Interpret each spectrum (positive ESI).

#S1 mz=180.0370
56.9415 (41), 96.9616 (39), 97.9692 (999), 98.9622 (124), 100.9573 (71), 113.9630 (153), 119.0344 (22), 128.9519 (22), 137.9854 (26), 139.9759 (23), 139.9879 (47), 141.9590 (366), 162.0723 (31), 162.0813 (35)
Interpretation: Reads as inorganic or metal-containing ion. (p = 0.80). Retention 1.5 min.

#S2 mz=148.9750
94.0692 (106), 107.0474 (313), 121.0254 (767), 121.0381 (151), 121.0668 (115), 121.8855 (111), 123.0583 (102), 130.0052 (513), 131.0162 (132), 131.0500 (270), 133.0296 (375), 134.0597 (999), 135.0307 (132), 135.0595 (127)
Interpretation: Unknown. Retention 1.6 min.

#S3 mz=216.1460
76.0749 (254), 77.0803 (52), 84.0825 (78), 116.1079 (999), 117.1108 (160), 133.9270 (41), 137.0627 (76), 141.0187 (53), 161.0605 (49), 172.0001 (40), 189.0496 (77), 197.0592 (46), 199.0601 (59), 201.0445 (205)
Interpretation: No confident match or formula. Retention 1.7 min.

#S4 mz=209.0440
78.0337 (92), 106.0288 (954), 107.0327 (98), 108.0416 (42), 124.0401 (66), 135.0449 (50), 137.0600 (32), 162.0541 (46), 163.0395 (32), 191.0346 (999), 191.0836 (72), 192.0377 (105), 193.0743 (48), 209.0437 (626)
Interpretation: Small ions: 78.0337 C5H4N+. Retention 1.7 min.

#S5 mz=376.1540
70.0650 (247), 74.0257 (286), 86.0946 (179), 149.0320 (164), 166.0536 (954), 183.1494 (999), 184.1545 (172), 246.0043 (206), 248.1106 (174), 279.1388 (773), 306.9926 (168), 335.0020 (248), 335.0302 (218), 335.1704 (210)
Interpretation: Ion formula probably C15H26N3O6S+. (p = 0.60). Retention 1.8 min.
Peak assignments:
279.1388 C11H23N2O4S+ (loss of C4H3NO2)
248.1106 C14H18NOS+ (loss of CH8N2O5)
183.1494 C10H19N2O+ (loss of C5H7NO5S)
166.0536 C5H12NO3S+
70.0650 C4H8N+

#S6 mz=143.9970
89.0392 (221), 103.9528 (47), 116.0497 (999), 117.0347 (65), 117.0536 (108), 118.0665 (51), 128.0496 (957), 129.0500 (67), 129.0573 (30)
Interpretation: No annotation. Retention 1.9 min.

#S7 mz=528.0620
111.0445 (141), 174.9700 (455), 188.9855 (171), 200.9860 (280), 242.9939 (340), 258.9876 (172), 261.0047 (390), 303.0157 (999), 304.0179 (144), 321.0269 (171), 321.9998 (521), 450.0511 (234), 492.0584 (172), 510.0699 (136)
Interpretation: Small ions: 111.0445 C6H7O2+. Retention 1.9 min.

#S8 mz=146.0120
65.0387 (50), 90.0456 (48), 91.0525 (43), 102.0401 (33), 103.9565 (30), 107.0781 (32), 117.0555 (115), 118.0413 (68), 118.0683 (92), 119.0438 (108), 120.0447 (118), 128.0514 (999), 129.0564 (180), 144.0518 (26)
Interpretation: No annotation. Retention 1.9 min.

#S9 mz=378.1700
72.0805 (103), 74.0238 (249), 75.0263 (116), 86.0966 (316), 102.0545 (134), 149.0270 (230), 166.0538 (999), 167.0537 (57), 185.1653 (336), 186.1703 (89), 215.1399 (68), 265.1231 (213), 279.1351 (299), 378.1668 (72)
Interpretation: Reads as metal adduct ion. (p = 0.52). Retention 1.9 min.

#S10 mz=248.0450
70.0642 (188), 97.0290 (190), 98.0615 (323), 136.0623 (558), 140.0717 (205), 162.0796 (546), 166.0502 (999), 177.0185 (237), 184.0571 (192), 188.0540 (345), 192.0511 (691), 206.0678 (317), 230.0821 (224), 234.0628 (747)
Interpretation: Small ions: 136.0623 C5H6N5+, 97.0290 C5H5O2+. Often a marker: 136.0623 (protonated adenine); isomers are possible. Retention 1.9 min.

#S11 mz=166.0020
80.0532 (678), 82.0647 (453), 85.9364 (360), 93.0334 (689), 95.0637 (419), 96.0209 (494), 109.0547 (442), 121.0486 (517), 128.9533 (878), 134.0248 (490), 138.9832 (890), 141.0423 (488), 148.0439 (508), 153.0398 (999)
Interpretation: Unknown. Retention 1.9 min.

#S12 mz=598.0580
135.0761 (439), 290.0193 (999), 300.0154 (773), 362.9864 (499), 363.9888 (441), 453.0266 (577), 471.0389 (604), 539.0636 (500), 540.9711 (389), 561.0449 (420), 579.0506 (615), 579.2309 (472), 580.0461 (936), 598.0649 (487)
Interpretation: Neutral losses: H2O to 580.0461. Candidate ion formulas, none certain: C23H15F3N3O13+ (64% of fragment height). Retention 2.0 min.

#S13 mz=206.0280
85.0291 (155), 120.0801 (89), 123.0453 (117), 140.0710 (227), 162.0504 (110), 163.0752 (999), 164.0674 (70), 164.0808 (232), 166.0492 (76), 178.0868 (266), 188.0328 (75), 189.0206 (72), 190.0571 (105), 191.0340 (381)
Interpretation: Unassigned. Retention 2.0 min.

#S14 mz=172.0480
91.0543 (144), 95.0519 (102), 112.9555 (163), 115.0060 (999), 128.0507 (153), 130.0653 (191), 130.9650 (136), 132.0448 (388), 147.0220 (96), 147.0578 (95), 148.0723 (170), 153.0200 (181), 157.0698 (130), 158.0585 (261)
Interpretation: No annotation. Retention 2.0 min.

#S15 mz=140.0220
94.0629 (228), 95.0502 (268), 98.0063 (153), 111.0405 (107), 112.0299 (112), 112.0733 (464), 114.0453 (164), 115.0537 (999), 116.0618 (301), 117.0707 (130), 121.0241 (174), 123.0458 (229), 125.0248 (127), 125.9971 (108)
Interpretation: Unassigned. Retention 2.1 min.

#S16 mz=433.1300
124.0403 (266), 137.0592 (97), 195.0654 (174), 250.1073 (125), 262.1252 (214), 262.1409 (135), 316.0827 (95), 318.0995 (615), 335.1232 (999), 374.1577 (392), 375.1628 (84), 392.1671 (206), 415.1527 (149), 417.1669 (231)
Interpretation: Small ions: 124.0403 C6H6NO2+. Retention 2.1 min.

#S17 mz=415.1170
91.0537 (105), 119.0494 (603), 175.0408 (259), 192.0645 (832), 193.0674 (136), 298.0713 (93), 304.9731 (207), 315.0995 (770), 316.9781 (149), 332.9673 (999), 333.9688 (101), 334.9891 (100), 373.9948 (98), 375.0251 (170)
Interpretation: Small ions: 91.0537 C7H7+. Retention 2.1 min.

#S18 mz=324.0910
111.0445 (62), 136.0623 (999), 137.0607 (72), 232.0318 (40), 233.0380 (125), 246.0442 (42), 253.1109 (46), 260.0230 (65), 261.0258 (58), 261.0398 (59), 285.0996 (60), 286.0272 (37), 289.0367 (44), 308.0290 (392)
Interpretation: Small ions: 137.0607 C8H9O2+, 136.0623 C5H6N5+, 111.0445 C6H7O2+. Often a marker: 136.0623 (protonated adenine); isomers are possible. Retention 2.1 min.

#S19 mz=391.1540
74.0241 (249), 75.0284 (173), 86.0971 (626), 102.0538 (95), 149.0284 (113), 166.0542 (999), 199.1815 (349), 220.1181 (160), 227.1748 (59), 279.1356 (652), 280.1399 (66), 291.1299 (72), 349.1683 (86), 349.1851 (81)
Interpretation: Small ions: 86.0971 C5H12N+, 74.0241 C2H4NO2+. Often a marker: 86.0971 (leucine or isoleucine immonium); isomers are possible. Candidate ion formulas, none certain: C16H27N2O7S+ (64% of fragment height). Retention 2.1 min.

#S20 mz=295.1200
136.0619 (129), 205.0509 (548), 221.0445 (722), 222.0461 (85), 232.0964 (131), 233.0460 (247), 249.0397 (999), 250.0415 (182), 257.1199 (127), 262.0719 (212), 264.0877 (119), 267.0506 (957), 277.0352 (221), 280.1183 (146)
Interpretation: Small ions: 136.0619 C5H6N5+. Retention 2.1 min.

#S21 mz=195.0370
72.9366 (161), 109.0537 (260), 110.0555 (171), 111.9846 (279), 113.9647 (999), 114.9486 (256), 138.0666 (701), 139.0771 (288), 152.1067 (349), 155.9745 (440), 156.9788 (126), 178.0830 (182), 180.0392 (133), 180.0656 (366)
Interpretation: No annotation. Retention 2.2 min.

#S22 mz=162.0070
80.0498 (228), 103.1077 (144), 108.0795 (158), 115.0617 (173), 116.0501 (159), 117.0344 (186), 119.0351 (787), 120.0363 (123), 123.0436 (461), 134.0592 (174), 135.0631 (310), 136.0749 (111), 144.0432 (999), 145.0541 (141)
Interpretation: Unknown. Retention 2.2 min.

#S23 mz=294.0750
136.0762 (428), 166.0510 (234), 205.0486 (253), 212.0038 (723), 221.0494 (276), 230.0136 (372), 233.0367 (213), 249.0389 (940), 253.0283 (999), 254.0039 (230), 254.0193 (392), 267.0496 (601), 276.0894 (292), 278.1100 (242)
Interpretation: Small ions: 136.0762 C8H10NO+. Often a marker: 136.0762 (tyrosine immonium); isomers are possible. Retention 2.2 min.

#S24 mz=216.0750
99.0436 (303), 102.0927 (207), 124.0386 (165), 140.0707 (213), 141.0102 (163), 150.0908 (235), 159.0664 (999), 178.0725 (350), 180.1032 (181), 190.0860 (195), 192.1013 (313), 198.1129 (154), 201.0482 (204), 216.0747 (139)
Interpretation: Not annotated. Retention 2.2 min.

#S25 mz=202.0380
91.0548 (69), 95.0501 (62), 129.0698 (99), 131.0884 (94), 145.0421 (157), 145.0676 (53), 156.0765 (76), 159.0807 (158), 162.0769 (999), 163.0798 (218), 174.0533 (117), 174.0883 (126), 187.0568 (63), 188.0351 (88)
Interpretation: No annotation. Retention 2.2 min.

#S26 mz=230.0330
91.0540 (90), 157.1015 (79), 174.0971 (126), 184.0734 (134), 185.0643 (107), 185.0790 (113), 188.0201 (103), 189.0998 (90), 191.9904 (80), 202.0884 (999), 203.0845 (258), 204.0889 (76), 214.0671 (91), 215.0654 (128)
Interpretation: Unassigned. Retention 2.3 min.

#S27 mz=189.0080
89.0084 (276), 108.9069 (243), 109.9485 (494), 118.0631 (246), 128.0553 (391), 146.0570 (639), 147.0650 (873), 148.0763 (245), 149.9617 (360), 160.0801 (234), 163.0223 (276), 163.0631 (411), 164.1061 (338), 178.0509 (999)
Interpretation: Unknown. Retention 2.3 min.

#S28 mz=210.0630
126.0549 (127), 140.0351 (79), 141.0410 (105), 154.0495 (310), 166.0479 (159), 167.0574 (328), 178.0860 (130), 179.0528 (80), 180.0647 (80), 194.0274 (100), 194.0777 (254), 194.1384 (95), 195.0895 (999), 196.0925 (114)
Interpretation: Neutral losses: HNCO to 167.0574. Small ions: 140.0351 C6H6NO3+. Retention 2.3 min.

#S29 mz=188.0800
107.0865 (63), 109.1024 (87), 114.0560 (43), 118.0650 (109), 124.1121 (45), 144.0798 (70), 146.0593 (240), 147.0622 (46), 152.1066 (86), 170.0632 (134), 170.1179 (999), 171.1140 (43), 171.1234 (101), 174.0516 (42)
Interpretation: Small ions: 118.0650 C8H8N+. Retention 2.3 min.

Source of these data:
Source: Lecanicillium psalliotae
Acquired on: Xevo TQ MS
Sample: medium: brown rice; strain: H35
Data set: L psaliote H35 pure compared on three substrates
